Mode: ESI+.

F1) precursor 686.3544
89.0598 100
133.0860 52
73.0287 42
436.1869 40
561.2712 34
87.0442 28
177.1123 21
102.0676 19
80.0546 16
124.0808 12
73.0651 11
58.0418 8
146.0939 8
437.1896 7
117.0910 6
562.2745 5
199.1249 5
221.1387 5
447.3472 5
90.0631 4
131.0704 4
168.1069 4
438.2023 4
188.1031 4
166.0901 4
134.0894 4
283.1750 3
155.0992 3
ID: By mass alone: 117.0910 C6H13O2+, 89.0598 C4H9O2+, 87.0442 C4H7O2+, 73.0651 C4H9O+, 73.0287 C3H5O2+. Ranked ion formulas (unconfirmed): C37H52NO11+, score 0.25. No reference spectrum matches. Retention 281 s.

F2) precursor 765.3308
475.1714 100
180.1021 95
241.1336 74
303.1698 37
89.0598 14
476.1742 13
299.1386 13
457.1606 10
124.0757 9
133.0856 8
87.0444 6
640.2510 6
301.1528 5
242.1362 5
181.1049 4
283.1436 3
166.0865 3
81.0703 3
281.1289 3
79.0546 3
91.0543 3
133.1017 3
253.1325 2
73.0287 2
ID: By mass alone: 124.0757 C7H10NO+, 89.0598 C4H9O2+, 87.0444 C4H7O2+. No formula scored well. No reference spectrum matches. Retention 309 s.

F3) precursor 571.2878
201.1486 100 C11H21O3+
111.0441 41 C6H7O2+
57.0704 41 C4H9+
127.1118 28 C8H15O+
98.9842 27 H4O4P+
89.0598 23 C4H9O2+
129.0546 18 C6H9O3+
273.1699 14 C14H25O5+
173.0211 14 C3H10O6P+
83.0493 11 C5H7O+
59.0496 10 C3H7O+
133.0862 10
171.1379 10 C10H19O2+
245.0419 10 C6H14O8P+
81.0338 9 C5H5O+
109.1012 9 C8H13+
445.1829 9 C17H34O11P+ loss of C8H14O
399.2740 8 C22H39O6+ loss of C3H9O6P
87.0442 7 C4H7O2+
227.0320 7 C6H12O7P+
95.0491 7 C6H7O+
319.0786 7 C9H20O10P+
67.0547 7 C5H7+
353.1374 7 C14H26O8P+
145.1226 6 C8H17O2+
447.3482 6
155.0106 5 C3H8O5P+
57.0339 5 C3H5O+
ID: Best ion formula, uncertain: C25H48O12P+. Confidence 0.58. Retention 322 s.
Structure candidates for C25H47O12P [M+H]+, most likely first: CCCCCCCC(=O)OCC(COP(=O)(O)OC1C(O)CC(O)C(O)C1O)OC(=O)CCCCCCC (0.21); CCCCCCCC(=O)OCC(COP(=O)(O)OC1CC(O)C(O)C(O)C1O)OC(=O)CCCCCCC (in silico) (0.03); other (0.76)

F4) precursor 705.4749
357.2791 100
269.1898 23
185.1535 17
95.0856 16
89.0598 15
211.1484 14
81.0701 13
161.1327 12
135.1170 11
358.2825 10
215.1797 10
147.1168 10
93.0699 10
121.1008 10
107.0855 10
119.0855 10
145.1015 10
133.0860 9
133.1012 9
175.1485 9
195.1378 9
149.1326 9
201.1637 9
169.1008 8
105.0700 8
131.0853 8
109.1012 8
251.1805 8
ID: By mass alone: 169.1008 C13H13+, 161.1327 C12H17+, 149.1326 C11H17+, 147.1168 C11H15+, 145.1015 C11H13+, 135.1170 C10H15+, 131.0853 C10H11+, 121.1008 C9H13+, 119.0855 C9H11+, 109.1012 C8H13+, 107.0855 C8H11+, 105.0700 C8H9+, 95.0856 C7H11+, 93.0699 C7H9+, 89.0598 C4H9O2+, 81.0701 C6H9+. Ranked ion formulas (unconfirmed): C44H65O7+, score 0.10. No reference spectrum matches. Retention 337 s.

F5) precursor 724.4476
89.0597 100 C4H9O2+
133.0859 51
71.0858 20 C5H11+
385.1783 19
177.1120 19 C8H17O4+
57.0703 16 C4H9+
87.0441 15 C4H7O2+
85.1012 13 C6H13+
337.2376 10 C20H33O4+
73.0650 8 C4H9O+
117.0910 8 C6H13O2+
73.0286 6 C3H5O2+
221.1383 4 C10H21O5+
257.2470 4 C16H33O2+
447.3469 4
131.0703 4
93.0698 3
271.2044 3
644.4927 3
97.1012 3
283.1749 3
627.4659 3
119.0854 3
102.0676 3
90.0630 2
301.2740 2
81.0701 2
144.0768 2
ID: [M+NH4]+ of C32H66O14S; a weak lead is CCCCCCCCCCCCOCCOCCOCCOCCOCCOCCOCCOCCOCCOCCOS(=O)(=O)O or something close to it. Class: Organic sulfuric acids and derivatives. Confidence 0.59. Retention 362 s.
Structure candidates for C32H66O14S [M+NH4]+, most likely first: CCCCCCCCCCCCOCCOCCOCCOCCOCCOCCOCCOCCOCCOCCOS(=O)(=O)O (0.59); other (0.41)

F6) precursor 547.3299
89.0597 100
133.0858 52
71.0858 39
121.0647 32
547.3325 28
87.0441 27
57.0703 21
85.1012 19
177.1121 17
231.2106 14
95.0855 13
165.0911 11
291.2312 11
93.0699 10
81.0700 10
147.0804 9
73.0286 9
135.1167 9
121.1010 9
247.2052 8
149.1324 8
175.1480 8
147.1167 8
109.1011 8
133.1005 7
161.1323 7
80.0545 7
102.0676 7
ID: By mass alone: 161.1323 C12H17+, 149.1324 C11H17+, 147.1167 C11H15+, 135.1167 C10H15+, 121.1010 C9H13+, 121.0647 C8H9O+, 109.1011 C8H13+, 95.0855 C7H11+, 93.0699 C7H9+, 89.0597 C4H9O2+, 87.0441 C4H7O2+, 85.1012 C6H13+, 81.0700 C6H9+, 73.0286 C3H5O2+, 71.0858 C5H11+, 57.0703 C4H9+. Ranked ion formulas (unconfirmed): C28H51O8S+, score 0.27. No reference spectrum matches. Retention 399 s.

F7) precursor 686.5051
89.0597 100 C4H9O2+
103.0390 59 C4H7O3+
133.0860 54
87.0441 43 C4H7O2+
71.0858 37 C5H11+
57.0704 30 C4H9+
85.1013 27 C6H13+
255.2319 24 C16H31O2+
59.0496 22 C3H7O+
177.1120 16 C8H17O4+
81.0700 13 C6H9+
73.0286 12 C3H5O2+
67.0547 11 C5H7+
131.0703 11 C6H11O3+
93.0700 10 C7H9+
73.0652 10 C4H9O+
95.0856 9 C7H11+
447.3458 8
117.0907 8 C6H13O2+
227.2007 8 C14H27O2+
121.0650 7 C8H9O+
283.2624 7 C18H35O2+
121.1014 7 C9H13+
105.0699 7 C8H9+
55.0548 6 C4H7+
91.0542 6 C7H7+
109.1013 6 C8H13+
79.0544 6 C6H7+
ID: [M+NH4]+ of C34H68O12; a weak lead is CCCCCCCCCCCCCCOCCOCCOCCOCCOCCOCCOCCOCCOCCOCC(=O)O or something close to it. Class: Carboxylic acids and derivatives. Confidence 0.61. Retention 456 s.
Structure candidates for C34H68O12 [M+NH4]+, most likely first: CCCCCCCCCCCCCCOCCOCCOCCOCCOCCOCCOCCOCCOCCOCC(=O)O (0.61); other (0.39)

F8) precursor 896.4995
89.0598 100 C4H9O2+
133.0860 49
87.0442 48 C4H7O2+
95.0856 42 C7H11+
91.0543 34 C7H7+
81.0702 33 C6H9+
93.0698 31 C7H9+
67.0546 28 C5H7+
131.0858 27 C10H11+
79.0542 27 C6H7+
119.0858 26 C9H11+
121.1009 26 C9H13+
107.0856 23 C8H11+
71.0858 22 C5H11+
105.0700 22 C8H9+
133.1014 18
117.0700 18 C9H9+
69.0702 17 C5H9+
177.1123 16 C8H17O4+
171.1167 15 C13H15+
447.3491 15
57.0705 14 C4H9+
135.1173 14 C10H15+
159.1165 9 C12H15+
73.0286 9 C3H5O2+
145.1013 8 C11H13+
173.1332 8 C13H17+
83.0855 8 C6H11+
ID: Best ion formula, uncertain: C46H74NO16+. Confidence 0.57. Retention 474 s.

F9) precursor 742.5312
89.0598 100 C4H9O2+
283.2627 91 C18H35O2+
133.0860 43
73.0287 36 C3H5O2+
87.0442 30 C4H7O2+
59.0497 28 C3H7O+
309.2791 25 C20H37O2+
310.2829 24
71.0858 18 C5H11+
95.0855 17 C7H11+
57.0703 16 C4H9+
121.1012 14 C9H13+
81.0700 13 C6H9+
69.0703 11 C5H9+
93.0700 10 C7H9+
85.1012 10 C6H13+
73.0652 7 C4H9O+
67.0546 7 C5H7+
105.0701 7 C8H9+
83.0857 6 C6H11+
109.1011 6 C8H13+
311.2921 5
91.0542 5 C7H7+
103.0754 5 C5H11O2+
447.3500 5
121.0647 5 C8H9O+
55.0547 4 C4H7+
177.1118 4 C8H17O4+
ID: Best ion formula, uncertain: C37H76NO13+. Confidence 0.51. Retention 497 s.

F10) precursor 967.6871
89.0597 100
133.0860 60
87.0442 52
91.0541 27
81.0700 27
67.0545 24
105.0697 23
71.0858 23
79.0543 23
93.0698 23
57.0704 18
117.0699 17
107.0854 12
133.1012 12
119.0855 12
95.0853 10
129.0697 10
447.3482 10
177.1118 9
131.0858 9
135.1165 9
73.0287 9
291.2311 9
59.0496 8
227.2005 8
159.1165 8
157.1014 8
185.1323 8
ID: By mass alone: 159.1165 C12H15+, 157.1014 C12H13+, 135.1165 C10H15+, 131.0858 C10H11+, 129.0697 C10H9+, 119.0855 C9H11+, 117.0699 C9H9+, 107.0854 C8H11+, 105.0697 C8H9+, 95.0853 C7H11+, 93.0698 C7H9+, 91.0541 C7H7+, 89.0597 C4H9O2+, 87.0442 C4H7O2+, 81.0700 C6H9+, 79.0543 C6H7+, 73.0287 C3H5O2+, 71.0858 C5H11+, 67.0545 C5H7+, 59.0496 C3H7O+, 57.0704 C4H9+. No formula scored well. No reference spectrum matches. Retention 500 s.

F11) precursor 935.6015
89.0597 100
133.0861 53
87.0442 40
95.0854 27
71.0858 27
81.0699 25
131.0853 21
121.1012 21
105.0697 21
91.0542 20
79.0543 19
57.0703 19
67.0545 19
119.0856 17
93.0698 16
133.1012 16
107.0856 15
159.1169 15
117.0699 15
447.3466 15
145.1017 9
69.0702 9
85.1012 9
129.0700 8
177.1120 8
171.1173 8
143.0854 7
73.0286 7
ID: By mass alone: 171.1173 C13H15+, 159.1169 C12H15+, 145.1017 C11H13+, 143.0854 C11H11+, 131.0853 C10H11+, 129.0700 C10H9+, 121.1012 C9H13+, 119.0856 C9H11+, 117.0699 C9H9+, 107.0856 C8H11+, 105.0697 C8H9+, 95.0854 C7H11+, 93.0698 C7H9+, 91.0542 C7H7+, 89.0597 C4H9O2+, 87.0442 C4H7O2+, 85.1012 C6H13+, 81.0699 C6H9+, 79.0543 C6H7+, 73.0286 C3H5O2+, 71.0858 C5H11+, 69.0702 C5H9+, 67.0545 C5H7+, 57.0703 C4H9+. No formula scored well. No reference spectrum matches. Retention 501 s.

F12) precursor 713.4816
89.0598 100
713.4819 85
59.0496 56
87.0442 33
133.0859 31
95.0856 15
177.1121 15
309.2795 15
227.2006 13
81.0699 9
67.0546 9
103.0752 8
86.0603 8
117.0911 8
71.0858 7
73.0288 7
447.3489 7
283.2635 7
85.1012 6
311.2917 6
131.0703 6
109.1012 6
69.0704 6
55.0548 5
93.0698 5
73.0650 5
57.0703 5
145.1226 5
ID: Ranked ion formulas (unconfirmed): C39H69O11+, score 0.55. The first would be C39H68O11 as [M+H]+. Assuming C39H69O11+: fragment formulas: 447.3489 C28H47O4+, 309.2795 C20H37O2+, 283.2635 C18H35O2+, 227.2006 C14H27O2+, 145.1226 C8H17O2+, 131.0703 C6H11O3+, 117.0911 C6H13O2+, 109.1012 C8H13+, 103.0752 C5H11O2+, 95.0856 C7H11+, 93.0698 C7H9+, 87.0442 C4H7O2+, 85.1012 C6H13+, 81.0699 C6H9+, 73.0650 C4H9O+, 73.0288 C3H5O2+, 71.0858 C5H11+, 69.0704 C5H9+, 67.0546 C5H7+, 59.0496 C3H7O+, 57.0703 C4H9+, 55.0548 C4H7+. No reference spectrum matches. Retention 504 s.

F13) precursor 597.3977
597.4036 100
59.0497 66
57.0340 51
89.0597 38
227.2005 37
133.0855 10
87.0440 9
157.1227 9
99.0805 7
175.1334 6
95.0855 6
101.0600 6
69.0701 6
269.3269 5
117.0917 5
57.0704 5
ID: By mass alone: 157.1227 C9H17O2+, 117.0917 C6H13O2+, 101.0600 C5H9O2+, 99.0805 C6H11O+, 95.0855 C7H11+, 89.0597 C4H9O2+, 87.0440 C4H7O2+, 69.0701 C5H9+, 59.0497 C3H7O+, 57.0704 C4H9+, 57.0340 C3H5O+. Ranked ion formulas (unconfirmed): C33H57O9+, score 0.38. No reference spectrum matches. Retention 510 s.

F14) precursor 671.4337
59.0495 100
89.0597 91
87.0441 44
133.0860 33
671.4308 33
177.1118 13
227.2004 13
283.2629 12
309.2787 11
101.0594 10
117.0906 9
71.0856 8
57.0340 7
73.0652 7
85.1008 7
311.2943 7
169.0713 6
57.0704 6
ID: By mass alone: 89.0597 C4H9O2+, 87.0441 C4H7O2+, 85.1008 C6H13+, 73.0652 C4H9O+, 71.0856 C5H11+, 59.0495 C3H7O+, 57.0704 C4H9+, 57.0340 C3H5O+. Ranked ion formulas (unconfirmed): C36H63O11+, score 0.26. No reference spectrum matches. Retention 515 s.

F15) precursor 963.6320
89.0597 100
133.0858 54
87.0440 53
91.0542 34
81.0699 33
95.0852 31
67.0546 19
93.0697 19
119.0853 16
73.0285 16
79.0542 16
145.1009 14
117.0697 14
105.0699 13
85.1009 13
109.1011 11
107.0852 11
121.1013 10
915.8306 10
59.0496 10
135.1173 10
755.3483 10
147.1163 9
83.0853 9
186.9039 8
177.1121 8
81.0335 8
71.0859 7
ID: By mass alone: 147.1163 C11H15+, 145.1009 C11H13+, 135.1173 C10H15+, 121.1013 C9H13+, 119.0853 C9H11+, 117.0697 C9H9+, 109.1011 C8H13+, 107.0852 C8H11+, 105.0699 C8H9+, 95.0852 C7H11+, 93.0697 C7H9+, 91.0542 C7H7+, 89.0597 C4H9O2+, 87.0440 C4H7O2+, 85.1009 C6H13+, 83.0853 C6H11+, 81.0699 C6H9+, 81.0335 C5H5O+, 79.0542 C6H7+, 73.0285 C3H5O2+, 71.0859 C5H11+, 67.0546 C5H7+, 59.0496 C3H7O+. No formula scored well. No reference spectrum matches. Retention 526 s.

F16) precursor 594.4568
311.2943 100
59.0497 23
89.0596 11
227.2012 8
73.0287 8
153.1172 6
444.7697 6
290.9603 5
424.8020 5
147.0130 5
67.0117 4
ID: Ranked ion formulas (unconfirmed): C31H64NO9+, score 0.60. Assuming C31H64NO9+: fragment formulas: 311.2943 C20H39O2+, 227.2012 C14H27O2+, 73.0287 C3H5O2+, 59.0497 C3H7O+. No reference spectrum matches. Retention 535 s.

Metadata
Organism or sample type: Homo sapiens
Instrument: Q Exactive
Study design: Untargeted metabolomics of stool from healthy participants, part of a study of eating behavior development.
Sample: method: C18 RP-UHPLC, Q Exactive, positive mode; clinical group: healthy; material: stool; extract: ethanol-water (9:1)
Study: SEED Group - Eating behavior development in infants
Tags: Metabolomics
Repository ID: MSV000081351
